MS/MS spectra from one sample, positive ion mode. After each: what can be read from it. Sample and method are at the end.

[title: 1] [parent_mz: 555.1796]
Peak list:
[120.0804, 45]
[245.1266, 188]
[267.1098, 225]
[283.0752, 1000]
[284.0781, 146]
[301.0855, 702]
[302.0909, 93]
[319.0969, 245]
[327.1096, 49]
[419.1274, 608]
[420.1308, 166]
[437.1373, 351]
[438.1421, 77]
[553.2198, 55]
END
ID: Tentative formulas, best first: C24H31N2O13+, score 0.13. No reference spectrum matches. Elutes at 4.5 min.

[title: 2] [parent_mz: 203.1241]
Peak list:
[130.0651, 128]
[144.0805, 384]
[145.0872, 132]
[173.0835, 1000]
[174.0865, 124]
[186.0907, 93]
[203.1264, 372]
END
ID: No confident formula. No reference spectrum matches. Elutes at 5.7 min.

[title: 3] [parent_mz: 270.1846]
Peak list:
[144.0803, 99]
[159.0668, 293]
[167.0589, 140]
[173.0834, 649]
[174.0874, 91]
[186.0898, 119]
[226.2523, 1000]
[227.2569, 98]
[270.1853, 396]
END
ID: C18H24NO+; most likely C18H23NO as [M+H]+. No structure assigned. Elutes at 10.7 min.

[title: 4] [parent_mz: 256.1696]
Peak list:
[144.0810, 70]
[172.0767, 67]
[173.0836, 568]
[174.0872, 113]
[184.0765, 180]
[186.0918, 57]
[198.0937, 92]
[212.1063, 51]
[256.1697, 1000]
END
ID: Tentative formulas, best first: C17H22NO+, score 0.93. Top candidate: [M+H]+ of C17H21NO. Under C17H22NO+: peaks explained: 212.1063 C14H14NO+, 186.0918 C12H12NO+, 184.0765 C12H10NO+, 144.0810 C10H10N+. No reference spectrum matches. Elutes at 12.2 min.

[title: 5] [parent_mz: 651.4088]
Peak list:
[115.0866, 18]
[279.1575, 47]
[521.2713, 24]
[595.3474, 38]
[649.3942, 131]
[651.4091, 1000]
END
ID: Precursor loses C4H8 to 595.3474. Low-mass fragments fit 115.0866 C5H11N2O+. No confident formula. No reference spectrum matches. Elutes at 17.7 min.

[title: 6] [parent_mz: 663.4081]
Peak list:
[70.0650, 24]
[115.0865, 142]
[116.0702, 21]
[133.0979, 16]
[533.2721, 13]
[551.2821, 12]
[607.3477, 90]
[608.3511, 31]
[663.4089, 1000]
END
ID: Precursor loses C4H8 to 607.3477. Low-mass fragments fit 116.0702 C5H10NO2+, 115.0865 C5H11N2O+, 70.0650 C4H8N+. No confident formula. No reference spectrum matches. Elutes at 18.0 min.

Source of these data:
Sample origin: Burkholderia
Mass spectrometer: impact
Time: 24 h
Extract: ethyl acetate
Medium: LB
Title: Burkholderia trimethoprim LB
Tags: Burkholderia, Trimethoprim
